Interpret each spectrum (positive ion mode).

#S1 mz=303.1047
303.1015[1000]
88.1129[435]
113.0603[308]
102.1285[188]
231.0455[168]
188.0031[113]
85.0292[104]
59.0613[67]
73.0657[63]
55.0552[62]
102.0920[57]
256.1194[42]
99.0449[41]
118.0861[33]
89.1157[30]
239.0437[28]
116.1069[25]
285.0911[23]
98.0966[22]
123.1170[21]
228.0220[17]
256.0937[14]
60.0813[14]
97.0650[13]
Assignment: Low-mass fragments fit 118.0861 C5H12NO2+, 102.1285 C6H16N+, 98.0966 C6H12N+, 88.1129 C5H14N+, 85.0292 C4H5O2+, 59.0613 C2H7N2+, 55.0552 C4H7+. Often a marker: 85.0292 (the acylcarnitine marker); isomers are possible. Formula: undetermined. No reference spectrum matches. RT = 1.8 min

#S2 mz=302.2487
98.0972[1000] (C6H12N+ from *CN1CCCCC1)
302.2492[301] (C20H32NO+ (precursor))
88.1129[136] (C5H14N+)
99.1005[48]
231.0457[43]
85.0293[37]
Assignment: [M+H]+ of C20H31NO, probably OC(CCN1CCCCC1)(c1ccccc1)C1CCCCC1. Class: Organonitrogen compounds. Confidence 0.87. RT = 1.9 min.
Chance of each structure for C20H31NO [M+H]+: 0.87 OC(CCN1CCCCC1)(c1ccccc1)C1CCCCC1; 0.13 not listed

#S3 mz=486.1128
59.0614[1000] (C2H7N2+)
486.1125[950] (C23H27Cl2KN3O2+ (precursor))
88.1129[382] (C5H14N+)
98.0972[135] (C6H12N+)
102.1286[131] (C6H16N+)
287.0903[125]
212.0294[107] (C13H7ClN+)
245.0429[101]
71.0863[91] (C5H11+)
210.0325[75]
289.0884[73]
247.0399[73]
70.0659[66] (C4H8N+)
217.1099[58]
190.0005[39]
57.0707[37]
85.0292[37]
54.0126[33]
129.0549[32]
198.0316[31]
Assignment: Tentatively Aripiprazole, O=C1CCc2ccc(OCCCCN3CCN(c4cccc(Cl)c4Cl)CC3)cc2N1 (C23H27Cl2N3O2, [M+K]+). Another ion of the same compound would help confirm this. Confidence 0.69. RT = 1.9 min

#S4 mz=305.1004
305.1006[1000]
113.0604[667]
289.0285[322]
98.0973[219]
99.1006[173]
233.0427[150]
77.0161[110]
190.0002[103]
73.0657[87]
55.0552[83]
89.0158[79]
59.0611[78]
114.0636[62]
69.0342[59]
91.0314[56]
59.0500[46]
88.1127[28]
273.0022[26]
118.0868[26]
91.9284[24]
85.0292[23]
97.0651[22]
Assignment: Low-mass fragments fit 98.0973 C6H12N+, 59.0611 C2H7N2+, 59.0500 C3H7O+, 55.0552 C4H7+. Formula: undetermined. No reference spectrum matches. RT = 2.0 min

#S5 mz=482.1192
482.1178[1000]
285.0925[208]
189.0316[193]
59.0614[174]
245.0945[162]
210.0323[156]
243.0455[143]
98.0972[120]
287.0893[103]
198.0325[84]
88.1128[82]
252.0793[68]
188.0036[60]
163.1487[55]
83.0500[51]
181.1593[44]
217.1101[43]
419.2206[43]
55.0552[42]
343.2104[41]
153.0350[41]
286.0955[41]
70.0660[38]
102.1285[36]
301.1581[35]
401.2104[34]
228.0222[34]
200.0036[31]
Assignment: Low-mass fragments fit 102.1285 C6H16N+, 98.0972 C6H12N+, 88.1128 C5H14N+, 70.0660 C4H8N+, 59.0614 C2H7N2+, 55.0552 C4H7+. Often a marker: 70.0660 (proline immonium); isomers are possible. Formula: undetermined. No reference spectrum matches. RT = 2.0 min

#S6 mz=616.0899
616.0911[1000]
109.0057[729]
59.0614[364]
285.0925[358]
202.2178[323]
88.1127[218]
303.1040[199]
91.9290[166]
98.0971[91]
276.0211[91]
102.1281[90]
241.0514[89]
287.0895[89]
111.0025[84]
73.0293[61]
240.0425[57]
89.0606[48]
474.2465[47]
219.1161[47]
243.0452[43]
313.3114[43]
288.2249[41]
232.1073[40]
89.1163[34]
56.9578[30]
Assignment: Low-mass fragments fit 102.1281 C6H16N+, 98.0971 C6H12N+, 89.0606 C4H9O2+, 88.1127 C5H14N+, 73.0293 C3H5O2+, 59.0614 C2H7N2+. Formula: undetermined. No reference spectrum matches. RT = 2.0 min

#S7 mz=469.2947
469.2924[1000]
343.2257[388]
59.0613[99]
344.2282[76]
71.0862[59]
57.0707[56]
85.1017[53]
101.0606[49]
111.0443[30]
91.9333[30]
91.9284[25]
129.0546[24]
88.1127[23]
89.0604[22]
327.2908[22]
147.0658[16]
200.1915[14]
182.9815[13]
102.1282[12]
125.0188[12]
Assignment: Low-mass fragments fit 89.0604 C4H9O2+, 88.1127 C5H14N+, 85.1017 C6H13+, 71.0862 C5H11+, 59.0613 C2H7N2+, 57.0707 C4H9+. Formula: undetermined. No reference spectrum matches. RT = 4.5 min

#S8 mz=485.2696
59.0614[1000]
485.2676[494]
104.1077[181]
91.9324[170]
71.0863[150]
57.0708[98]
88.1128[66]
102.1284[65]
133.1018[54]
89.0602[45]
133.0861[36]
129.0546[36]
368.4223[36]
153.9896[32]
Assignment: Low-mass fragments fit 133.1018 C10H13+, 104.1077 C5H14NO+, 102.1284 C6H16N+, 88.1128 C5H14N+, 71.0863 C5H11+, 59.0614 C2H7N2+, 57.0708 C4H9+. Often a marker: 104.1077 (choline); isomers are possible. Formula: undetermined. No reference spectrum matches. RT = 4.6 min

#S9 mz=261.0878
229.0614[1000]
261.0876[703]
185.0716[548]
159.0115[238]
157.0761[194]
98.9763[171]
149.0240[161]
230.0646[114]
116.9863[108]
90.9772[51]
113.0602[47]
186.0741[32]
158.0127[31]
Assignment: Reads as calcium adduct ion (CaC7H20NO5Na+). Confidence 0.60. RT = 5.9 min

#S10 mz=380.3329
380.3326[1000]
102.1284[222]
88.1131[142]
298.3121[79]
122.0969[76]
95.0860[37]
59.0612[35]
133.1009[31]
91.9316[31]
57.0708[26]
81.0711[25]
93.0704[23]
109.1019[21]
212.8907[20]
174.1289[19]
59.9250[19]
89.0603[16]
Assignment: Low-mass fragments fit 174.1289 C12H16N+, 109.1019 C8H13+, 102.1284 C6H16N+, 95.0860 C7H11+, 93.0704 C7H9+, 89.0603 C4H9O2+, 88.1131 C5H14N+, 81.0711 C6H9+, 59.0612 C2H7N2+, 57.0708 C4H9+. Formula: undetermined. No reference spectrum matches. RT = 6.0 min

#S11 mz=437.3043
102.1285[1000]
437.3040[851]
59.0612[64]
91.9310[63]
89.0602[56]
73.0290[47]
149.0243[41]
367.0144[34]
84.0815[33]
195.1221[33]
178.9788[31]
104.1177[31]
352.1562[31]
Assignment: Low-mass fragments fit 102.1285 C6H16N+, 89.0602 C4H9O2+, 59.0612 C2H7N2+. Formula: undetermined. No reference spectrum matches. RT = 6.2 min

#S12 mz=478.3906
88.1129[1000] (C5H14N+)
437.3038[670]
438.3072[175]
102.1284[34]
89.1160[32]
Assignment: Ion formula C29H52NO4+; adduct and structure open. A better scan would help confirm this. Confidence 0.95. RT = 6.2 min

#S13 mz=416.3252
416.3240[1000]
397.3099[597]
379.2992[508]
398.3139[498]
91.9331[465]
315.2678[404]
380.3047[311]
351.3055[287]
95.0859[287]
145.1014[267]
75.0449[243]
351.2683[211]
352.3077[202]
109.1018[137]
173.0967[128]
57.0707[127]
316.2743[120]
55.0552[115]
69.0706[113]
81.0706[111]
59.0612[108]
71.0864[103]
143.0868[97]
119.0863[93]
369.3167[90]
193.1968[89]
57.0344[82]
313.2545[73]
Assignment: Mass differences fit 2 H2O to 380.3047. Low-mass fragments fit 143.0868 C11H11+, 119.0863 C9H11+, 109.1018 C8H13+, 95.0859 C7H11+, 81.0706 C6H9+, 75.0449 C3H7O2+, 71.0864 C5H11+, 69.0706 C5H9+, 59.0612 C2H7N2+, 57.0707 C4H9+, 57.0344 C3H5O+, 55.0552 C4H7+. Formula: undetermined. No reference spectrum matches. RT = 6.2 min

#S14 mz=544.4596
305.1136[1000]
355.2861[812] (C21H39O4+)
102.1285[361]
59.0612[311]
57.0708[293] (C4H9+)
383.3186[208] (C23H43O4+)
71.0864[133] (C5H11+)
155.1431[127] (C10H19O+)
273.0881[122]
85.1022[98] (C6H13+)
127.1124[91] (C8H15O+)
95.0860[86] (C7H11+)
154.0655[80] (C11H8N+)
91.9287[73]
368.8079[72]
428.8955[71]
81.0707[70] (C6H9+)
125.9435[58]
300.0045[57]
Assignment: Ion formula C31H62NO6+; adduct and structure open. Confidence 0.94. RT = 6.4 min

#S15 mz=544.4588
59.0614[1000]
355.2842[657] (C21H39O4+)
383.3169[399] (C23H43O4+)
57.0707[273] (C4H9+)
71.0863[235] (C5H11+)
102.1283[111]
88.1127[98]
85.1017[94] (C6H13+)
81.0707[84] (C6H9+)
155.1443[76] (C10H19O+)
127.1119[72] (C8H15O+)
356.2908[70]
177.7922[61]
315.1293[59]
69.0706[58] (C5H9+)
Assignment: Ion formula C31H62NO6+; adduct and structure open. Class: Glycerolipids. Confidence 1.00. RT = 8.0 min

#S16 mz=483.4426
59.0614[1000]
57.0709[398] (C4H9+)
71.0865[377] (C5H11+)
85.1020[312] (C6H13+)
129.0549[270] (C6H9O3+)
111.0447[183] (C6H7O2+)
101.0604[182] (C5H9O2+)
91.9281[163]
147.0658[163] (C6H11O4+)
91.9345[126]
297.2436[64] (C18H33O3+)
351.0768[36]
419.8745[34]
393.3199[33]
336.6986[31]
Assignment: Ion C30H59O4+, likely [M+H]+ of C30H58O4; structure open. Class: Fatty Acyls. A better scan would help confirm this. Confidence 0.91. RT = 9.3 min.
Chance of each structure for C30H58O4 [M+H]+: 0.21 bis(10-methylundecyl) hexanedioate, CC(C)CCCCCCCCCOC(=O)CCCCC(=O)OCCCCCCCCCC(C)C; 0.08 didodecyl hexanedioate, CCCCCCCCCCCCOC(=O)CCCCC(=O)OCCCCCCCCCCCC; 0.04 bis(2-ethyldecyl) hexanedioate, CCCCCCCCC(CC)COC(=O)CCCCC(=O)OCC(CC)CCCCCCCC; 0.04 bis(2-butyloctyl) hexanedioate, CCCCCCC(CCCC)COC(=O)CCCCC(=O)OCC(CCCC)CCCCCC; 0.63 not listed

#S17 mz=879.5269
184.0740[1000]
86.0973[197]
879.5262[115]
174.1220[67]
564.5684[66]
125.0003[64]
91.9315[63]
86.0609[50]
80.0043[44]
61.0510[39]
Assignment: Low-mass fragments fit 86.0973 C5H12N+, 86.0609 C4H8NO+. Formula: undetermined. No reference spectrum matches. RT = 10.0 min

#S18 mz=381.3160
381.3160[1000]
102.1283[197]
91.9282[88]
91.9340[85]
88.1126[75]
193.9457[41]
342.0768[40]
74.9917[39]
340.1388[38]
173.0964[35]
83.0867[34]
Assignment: Low-mass fragments fit 102.1283 C6H16N+, 88.1126 C5H14N+, 83.0867 C6H11+. Formula: undetermined. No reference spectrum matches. RT = 10.0 min

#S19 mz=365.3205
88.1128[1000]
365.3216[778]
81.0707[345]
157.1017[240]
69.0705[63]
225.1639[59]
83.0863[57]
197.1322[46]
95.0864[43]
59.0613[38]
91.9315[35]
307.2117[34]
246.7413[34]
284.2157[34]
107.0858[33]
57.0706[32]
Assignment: Low-mass fragments fit 88.1128 C5H14N+, 83.0863 C6H11+, 81.0707 C6H9+, 69.0705 C5H9+. Formula: undetermined. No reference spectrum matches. RT = 10.5 min

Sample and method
Organism: Homo sapiens
Acquired on: Q-Exactive
Preparation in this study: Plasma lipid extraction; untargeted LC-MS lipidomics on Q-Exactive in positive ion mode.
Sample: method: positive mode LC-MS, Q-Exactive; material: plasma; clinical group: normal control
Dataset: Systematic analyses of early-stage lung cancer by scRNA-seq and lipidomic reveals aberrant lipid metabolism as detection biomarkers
